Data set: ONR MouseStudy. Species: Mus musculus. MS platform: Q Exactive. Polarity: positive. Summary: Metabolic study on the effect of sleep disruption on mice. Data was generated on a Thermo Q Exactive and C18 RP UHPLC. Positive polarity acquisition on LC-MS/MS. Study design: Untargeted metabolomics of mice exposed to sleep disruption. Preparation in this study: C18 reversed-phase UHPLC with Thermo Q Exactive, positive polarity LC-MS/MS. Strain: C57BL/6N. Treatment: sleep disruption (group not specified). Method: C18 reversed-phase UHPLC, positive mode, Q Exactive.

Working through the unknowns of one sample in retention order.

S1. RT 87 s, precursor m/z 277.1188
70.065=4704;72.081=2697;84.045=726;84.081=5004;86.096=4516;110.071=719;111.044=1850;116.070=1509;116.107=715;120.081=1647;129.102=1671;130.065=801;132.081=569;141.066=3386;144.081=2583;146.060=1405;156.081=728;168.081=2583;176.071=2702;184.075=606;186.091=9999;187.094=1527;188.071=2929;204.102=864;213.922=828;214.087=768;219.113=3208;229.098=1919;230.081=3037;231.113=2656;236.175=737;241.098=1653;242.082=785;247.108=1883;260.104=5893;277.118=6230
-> Likely formula C14H16N2O4 ([M+H]+, ion C14H17N2O4+). (p = 0.78).
Assigned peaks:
  m/z 277.118 C14H17N2O4+ (precursor)
  m/z 247.108 C13H15N2O3+ (loss of CH2O)
  m/z 242.082 C14H12NO3+ (loss of H2O + NH3)
  m/z 241.098 C14H13N2O2+ (loss of 2 H2O)
  m/z 231.113 C13H15N2O2+ (loss of CH2O2)
  m/z 230.081 C13H12NO3+ (loss of CH5NO)
  m/z 229.098 C13H13N2O2+ (loss of CH4O2)
  m/z 219.113 C12H15N2O2+ (loss of C2H2O2)
  m/z 214.087 C13H12NO2+ (loss of CH5NO2)
  m/z 204.102 C12H14NO2+ (loss of C2H3NO2)
  m/z 188.071 C11H10NO2+ (loss of C3H7NO2)
  m/z 186.091 C12H12NO+ (loss of C2H5NO3)
  m/z 184.075 C12H10NO+ (loss of C2H7NO3)
  m/z 176.071 C10H10NO2+
  m/z 168.081 C12H10N+
  m/z 156.081 C11H10N+
  m/z 146.060 C9H8NO+
  m/z 144.081 C10H10N+
  m/z 141.066 C6H9N2O2+
  m/z 132.081 C9H10N+
  m/z 130.065 C9H8N+
  m/z 129.102 C6H13N2O+
  m/z 120.081 C8H10N+
  m/z 116.070 C5H10NO2+
  m/z 111.044 C6H7O2+
  m/z 86.096 C5H12N+
  m/z 84.081 C5H10N+
  m/z 84.045 C4H6NO+
  m/z 72.081 C4H10N+
  m/z 70.065 C4H8N+

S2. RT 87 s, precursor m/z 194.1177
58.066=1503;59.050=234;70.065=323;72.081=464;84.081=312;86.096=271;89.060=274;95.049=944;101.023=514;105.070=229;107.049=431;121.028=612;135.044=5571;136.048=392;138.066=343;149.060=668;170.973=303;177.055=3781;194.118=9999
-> Ion formula probably C11H16NO2+. (p = 0.79).
Candidates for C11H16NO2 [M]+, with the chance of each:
  (4-carboxyphenyl)methyl-trimethylazanium, C[N+](C)(C)Cc1ccc(C(=O)O)cc1: 0.16
  something else: 0.84
Assigned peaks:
  m/z 194.118 C11H16NO2+ (precursor)
  m/z 149.060 C9H9O2+ (loss of C2H7N)
  m/z 135.044 C8H7O2+ (loss of C3H9N)
  m/z 121.028 C7H5O2+ (loss of C4H11N)
  m/z 107.049 C7H7O+ (loss of C4H9NO)
  m/z 105.070 C8H9+ (loss of C3H7NO2)
  m/z 95.049 C6H7O+ (loss of C5H9NO)
  m/z 86.096 C5H12N+
  m/z 84.081 C5H10N+
  m/z 72.081 C4H10N+
  m/z 70.065 C4H8N+
  m/z 59.050 C3H7O+
  m/z 58.066 C3H8N+

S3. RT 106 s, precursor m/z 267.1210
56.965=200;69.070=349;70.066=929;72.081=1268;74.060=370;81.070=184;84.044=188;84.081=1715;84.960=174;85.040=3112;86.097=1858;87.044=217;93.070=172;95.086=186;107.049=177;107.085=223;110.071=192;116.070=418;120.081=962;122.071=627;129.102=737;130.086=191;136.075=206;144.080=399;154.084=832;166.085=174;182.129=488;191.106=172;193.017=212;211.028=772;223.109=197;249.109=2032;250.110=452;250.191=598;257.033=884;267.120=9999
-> Low-mass fragments fit 144.080 C10H10N+, 120.081 C8H10N+, 116.070 C5H10NO2+, 107.085 C8H11+, 95.086 C7H11+, 93.070 C7H9+, 87.044 C4H7O2+, 86.097 C5H12N+, 85.040 C3H5N2O+, 84.081 C5H10N+, 84.044 C4H6NO+, 81.070 C6H9+, 74.060 C3H8NO+, 72.081 C4H10N+, 70.066 C4H8N+, 69.070 C5H9+. Tentative formulas, best first: C10H15N6O3+, score 0.34.

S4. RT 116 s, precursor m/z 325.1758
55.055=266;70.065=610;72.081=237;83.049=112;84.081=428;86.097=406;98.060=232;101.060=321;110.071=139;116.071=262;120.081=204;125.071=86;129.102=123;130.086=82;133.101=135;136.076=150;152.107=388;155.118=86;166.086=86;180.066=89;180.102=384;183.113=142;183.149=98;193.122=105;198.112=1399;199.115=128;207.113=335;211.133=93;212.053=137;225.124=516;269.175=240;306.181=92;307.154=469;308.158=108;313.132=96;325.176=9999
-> Ion formula probably C16H25N2O5+. (p = 0.55).
Assigned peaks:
  m/z 325.176 C16H25N2O5+ (precursor)
  m/z 269.175 C15H25O4+ (loss of CN2O)
  m/z 225.124 C11H17N2O3+
  m/z 211.133 C12H19O3+
  m/z 207.113 C11H15N2O2+
  m/z 198.112 C10H16NO3+
  m/z 193.122 C12H17O2+
  m/z 183.149 C10H19N2O+
  m/z 183.113 C9H15N2O2+
  m/z 180.102 C10H14NO2+
  m/z 180.066 C9H10NO3+
  m/z 166.086 C9H12NO2+
  m/z 155.118 C8H15N2O+
  m/z 152.107 C9H14NO+
  m/z 136.076 C8H10NO+
  m/z 133.101 C10H13+
  m/z 130.086 C6H12NO2+
  m/z 129.102 C6H13N2O+
  m/z 125.071 C6H9N2O+
  m/z 120.081 C8H10N+
  m/z 116.071 C5H10NO2+
  m/z 101.060 C5H9O2+
  m/z 98.060 C5H8NO+
  m/z 86.097 C5H12N+
  m/z 84.081 C5H10N+
  m/z 83.049 C5H7O+
  m/z 72.081 C4H10N+
  m/z 70.065 C4H8N+
  m/z 55.055 C4H7+

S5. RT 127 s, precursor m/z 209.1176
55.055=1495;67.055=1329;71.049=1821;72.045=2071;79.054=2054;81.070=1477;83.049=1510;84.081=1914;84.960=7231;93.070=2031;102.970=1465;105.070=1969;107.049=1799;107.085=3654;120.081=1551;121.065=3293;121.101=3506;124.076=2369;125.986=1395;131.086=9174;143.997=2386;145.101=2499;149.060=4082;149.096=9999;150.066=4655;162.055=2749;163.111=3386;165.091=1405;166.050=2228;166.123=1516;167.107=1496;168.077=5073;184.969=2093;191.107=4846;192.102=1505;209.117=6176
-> Losses from the precursor: H2O to 191.107, CH2O2 to 163.111, C2H4O2 to 149.096, CH2O2 + H2O to 145.101. Low-mass fragments fit 145.101 C11H13+, 131.086 C10H11+, 107.085 C8H11+, 105.070 C8H9+, 93.070 C7H9+, 84.081 C5H10N+, 81.070 C6H9+, 79.054 C6H7+, 72.045 C3H6NO+, 67.055 C5H7+, 55.055 C4H7+.

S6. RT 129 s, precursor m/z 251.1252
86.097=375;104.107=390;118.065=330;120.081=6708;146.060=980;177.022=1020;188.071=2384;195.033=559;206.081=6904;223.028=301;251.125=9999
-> Low-mass fragments fit 120.081 C8H10N+, 104.107 C5H14NO+, 86.097 C5H12N+.

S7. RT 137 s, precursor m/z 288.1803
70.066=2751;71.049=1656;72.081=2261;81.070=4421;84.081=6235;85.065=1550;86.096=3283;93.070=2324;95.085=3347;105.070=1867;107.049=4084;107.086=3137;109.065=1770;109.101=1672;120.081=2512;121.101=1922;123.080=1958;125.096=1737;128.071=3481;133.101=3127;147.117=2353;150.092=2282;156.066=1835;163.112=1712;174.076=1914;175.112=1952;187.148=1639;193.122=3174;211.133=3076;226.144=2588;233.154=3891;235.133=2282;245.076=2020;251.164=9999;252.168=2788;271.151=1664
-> Ion formula probably C14H26NO5+. (p = 0.78).
Assigned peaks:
  m/z 235.133 C14H19O3+ (loss of 2 H2O + NH3)
  m/z 226.144 C12H20NO3+ (loss of C2H6O2)
  m/z 211.133 C12H19O3+ (loss of C2H7NO2)
  m/z 193.122 C12H17O2+ (loss of C2H9NO3)
  m/z 175.112 C12H15O+
  m/z 174.076 C7H12NO4+
  m/z 163.112 C11H15O+
  m/z 156.066 C7H10NO3+
  m/z 150.092 C9H12NO+
  m/z 147.117 C11H15+
  m/z 133.101 C10H13+
  m/z 125.096 C8H13O+
  m/z 123.080 C8H11O+
  m/z 109.101 C8H13+
  m/z 109.065 C7H9O+
  m/z 107.086 C8H11+
  m/z 107.049 C7H7O+
  m/z 105.070 C8H9+
  m/z 95.085 C7H11+
  m/z 93.070 C7H9+
  m/z 85.065 C5H9O+
  m/z 81.070 C6H9+
  m/z 71.049 C4H7O+

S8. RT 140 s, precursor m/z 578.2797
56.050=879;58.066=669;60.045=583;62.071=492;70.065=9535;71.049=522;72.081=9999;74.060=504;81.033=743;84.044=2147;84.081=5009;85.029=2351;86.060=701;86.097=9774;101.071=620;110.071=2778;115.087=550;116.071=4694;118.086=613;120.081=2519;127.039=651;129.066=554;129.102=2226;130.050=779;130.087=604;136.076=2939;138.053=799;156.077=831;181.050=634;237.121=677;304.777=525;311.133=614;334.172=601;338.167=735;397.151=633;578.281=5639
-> Likely formula C25H41N5O9 ([M+Na]+, ion C25H41N5NaO9+). This scan alone may not settle the call. (p = 0.82).
Assigned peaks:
  m/z 578.281 C25H41N5NaO9+ (precursor)
  m/z 397.151 C19H25O9+
  m/z 156.077 C6H10N3O2+
  m/z 136.076 C8H10NO+
  m/z 130.087 C6H12NO2+
  m/z 130.050 C5H8NO3+
  m/z 129.102 C6H13N2O+
  m/z 127.039 C6H7O3+
  m/z 120.081 C8H10N+
  m/z 118.086 C5H12NO2+
  m/z 116.071 C5H10NO2+
  m/z 115.087 C5H11N2O+
  m/z 110.071 C5H8N3+
  m/z 101.071 C4H9N2O+
  m/z 86.097 C5H12N+
  m/z 86.060 C4H8NO+
  m/z 85.029 C4H5O2+
  m/z 84.081 C5H10N+
  m/z 84.044 C4H6NO+
  m/z 81.033 C5H5O+
  m/z 74.060 C3H8NO+
  m/z 72.081 C4H10N+
  m/z 71.049 C4H7O+
  m/z 70.065 C4H8N+
  m/z 60.045 C2H6NO+
  m/z 58.066 C3H8N+
  m/z 56.050 C3H6N+

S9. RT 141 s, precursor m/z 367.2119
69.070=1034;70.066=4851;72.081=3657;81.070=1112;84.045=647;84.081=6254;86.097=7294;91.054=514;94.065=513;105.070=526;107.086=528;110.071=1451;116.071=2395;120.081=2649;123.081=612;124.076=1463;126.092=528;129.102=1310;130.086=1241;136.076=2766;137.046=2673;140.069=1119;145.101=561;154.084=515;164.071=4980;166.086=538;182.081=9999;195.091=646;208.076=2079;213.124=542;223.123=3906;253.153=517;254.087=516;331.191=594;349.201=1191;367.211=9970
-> Losses from the precursor: H2O to 349.201. Low-mass fragments fit 145.101 C11H13+, 120.081 C8H10N+, 116.071 C5H10NO2+, 107.086 C8H11+, 105.070 C8H9+, 94.065 C6H8N+, 91.054 C7H7+, 86.097 C5H12N+, 84.081 C5H10N+, 84.045 C4H6NO+, 81.070 C6H9+, 72.081 C4H10N+, 70.066 C4H8N+, 69.070 C5H9+.

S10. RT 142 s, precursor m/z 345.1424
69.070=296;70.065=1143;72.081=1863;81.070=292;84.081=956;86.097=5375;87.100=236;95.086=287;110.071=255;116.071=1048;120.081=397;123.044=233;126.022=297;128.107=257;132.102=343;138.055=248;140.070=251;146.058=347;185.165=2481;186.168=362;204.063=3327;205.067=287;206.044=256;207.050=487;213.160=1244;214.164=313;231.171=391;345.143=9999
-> Ion formula probably C18H21N2O5+. This ion alone may not settle the call. (p = 0.55).
Assigned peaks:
  m/z 345.143 C18H21N2O5+ (precursor)
  m/z 206.044 C10H8NO4+
  m/z 140.070 C7H10NO2+
  m/z 138.055 C7H8NO2+
  m/z 132.102 C6H14NO2+
  m/z 128.107 C7H14NO+
  m/z 123.044 C7H7O2+
  m/z 120.081 C8H10N+
  m/z 116.071 C5H10NO2+
  m/z 95.086 C7H11+
  m/z 86.097 C5H12N+
  m/z 84.081 C5H10N+
  m/z 81.070 C6H9+
  m/z 72.081 C4H10N+
  m/z 70.065 C4H8N+
  m/z 69.070 C5H9+

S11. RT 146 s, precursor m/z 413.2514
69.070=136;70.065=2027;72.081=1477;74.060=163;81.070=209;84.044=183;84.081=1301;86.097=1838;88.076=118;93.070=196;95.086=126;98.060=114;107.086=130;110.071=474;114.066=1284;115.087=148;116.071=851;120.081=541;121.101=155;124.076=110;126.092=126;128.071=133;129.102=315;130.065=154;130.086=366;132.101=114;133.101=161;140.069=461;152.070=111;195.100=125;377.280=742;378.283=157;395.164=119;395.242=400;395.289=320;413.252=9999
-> Losses from the precursor: H2O to 395.242. Low-mass fragments fit 133.101 C10H13+, 130.065 C9H8N+, 124.076 C7H10NO+, 120.081 C8H10N+, 116.071 C5H10NO2+, 115.087 C5H11N2O+, 107.086 C8H11+, 95.086 C7H11+, 93.070 C7H9+, 88.076 C4H10NO+, 86.097 C5H12N+, 84.081 C5H10N+, 84.044 C4H6NO+, 81.070 C6H9+, 74.060 C3H8NO+, 72.081 C4H10N+, 70.065 C4H8N+, 69.070 C5H9+. Tentative formulas, best first: C18H33N6O5+, score 0.19.

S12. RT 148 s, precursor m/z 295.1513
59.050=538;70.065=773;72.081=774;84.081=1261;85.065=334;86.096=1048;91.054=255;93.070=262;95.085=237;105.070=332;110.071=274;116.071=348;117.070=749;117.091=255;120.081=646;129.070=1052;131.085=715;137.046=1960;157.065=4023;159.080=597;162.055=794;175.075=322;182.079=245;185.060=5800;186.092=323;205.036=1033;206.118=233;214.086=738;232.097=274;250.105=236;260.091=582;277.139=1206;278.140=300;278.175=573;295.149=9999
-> Losses from the precursor: H2O to 277.139. Low-mass fragments fit 131.085 C10H11+, 129.070 C10H9+, 120.081 C8H10N+, 117.070 C9H9+, 116.071 C5H10NO2+, 105.070 C8H9+, 86.096 C5H12N+, 84.081 C5H10N+, 72.081 C4H10N+, 70.065 C4H8N+, 59.050 C3H7O+.

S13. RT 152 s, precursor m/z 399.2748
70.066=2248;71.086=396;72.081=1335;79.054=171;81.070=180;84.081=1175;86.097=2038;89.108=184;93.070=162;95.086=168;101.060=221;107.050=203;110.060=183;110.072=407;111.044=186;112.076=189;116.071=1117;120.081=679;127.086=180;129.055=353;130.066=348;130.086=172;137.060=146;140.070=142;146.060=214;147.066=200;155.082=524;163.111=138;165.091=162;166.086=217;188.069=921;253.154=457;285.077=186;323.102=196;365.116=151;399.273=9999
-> Low-mass fragments fit 130.066 C9H8N+, 120.081 C8H10N+, 116.071 C5H10NO2+, 95.086 C7H11+, 93.070 C7H9+, 89.108 C4H13N2+, 86.097 C5H12N+, 84.081 C5H10N+, 81.070 C6H9+, 79.054 C6H7+, 72.081 C4H10N+, 71.086 C5H11+, 70.066 C4H8N+.

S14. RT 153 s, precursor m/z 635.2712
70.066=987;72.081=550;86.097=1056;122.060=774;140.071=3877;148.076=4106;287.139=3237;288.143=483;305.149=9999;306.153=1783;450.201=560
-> Likely formula C33H38N4O9 ([M+H]+, ion C33H39N4O9+). This scan alone may not settle the call. (p = 0.84).
Assigned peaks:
  m/z 450.201 C25H28N3O5+
  m/z 305.149 C16H21N2O4+
  m/z 287.139 C16H19N2O3+
  m/z 148.076 C9H10NO+
  m/z 140.071 C7H10NO2+
  m/z 122.060 C7H8NO+
  m/z 86.097 C5H12N+
  m/z 72.081 C4H10N+
  m/z 70.066 C4H8N+

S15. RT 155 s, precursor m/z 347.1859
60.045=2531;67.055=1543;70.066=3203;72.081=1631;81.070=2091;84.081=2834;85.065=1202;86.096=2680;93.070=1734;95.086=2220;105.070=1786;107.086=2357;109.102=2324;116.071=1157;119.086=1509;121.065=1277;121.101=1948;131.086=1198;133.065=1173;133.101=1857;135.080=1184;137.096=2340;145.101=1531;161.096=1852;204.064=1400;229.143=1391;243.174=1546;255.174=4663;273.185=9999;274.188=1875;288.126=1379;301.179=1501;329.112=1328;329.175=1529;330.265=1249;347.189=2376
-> Losses from the precursor: H2O to 329.175. Tentative formulas, best first: C21H23N4O+, score 0.51. Top candidate: [M+H]+ of C21H22N4O. Under C21H23N4O+: fragments: 329.175 C21H21N4+, 229.143 C13H17N4+, 161.096 C11H13O+, 145.101 C11H13+, 137.096 C9H13O+, 135.080 C9H11O+, 133.101 C10H13+, 133.065 C9H9O+, 131.086 C10H11+, 121.065 C8H9O+, 119.086 C9H11+, 109.102 C8H13+, 107.086 C8H11+, 105.070 C8H9+, 95.086 C7H11+, 93.070 C7H9+, 86.096 C5H12N+, 85.065 C5H9O+, 84.081 C5H10N+, 81.070 C6H9+, 72.081 C4H10N+, 70.066 C4H8N+, 67.055 C5H7+, 60.045 C2H6NO+.

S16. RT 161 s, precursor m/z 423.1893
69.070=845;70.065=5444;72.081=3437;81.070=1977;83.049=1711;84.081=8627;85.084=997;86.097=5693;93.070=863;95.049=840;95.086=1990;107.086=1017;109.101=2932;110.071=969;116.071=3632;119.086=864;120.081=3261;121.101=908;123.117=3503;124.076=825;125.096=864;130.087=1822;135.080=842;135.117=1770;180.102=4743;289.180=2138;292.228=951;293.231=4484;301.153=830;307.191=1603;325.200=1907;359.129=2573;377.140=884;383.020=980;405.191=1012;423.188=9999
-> Low-mass fragments fit 135.117 C10H15+, 123.117 C9H15+, 120.081 C8H10N+, 119.086 C9H11+, 116.071 C5H10NO2+, 109.101 C8H13+, 107.086 C8H11+, 95.086 C7H11+, 93.070 C7H9+, 86.097 C5H12N+, 84.081 C5H10N+, 81.070 C6H9+, 72.081 C4H10N+, 70.065 C4H8N+, 69.070 C5H9+.
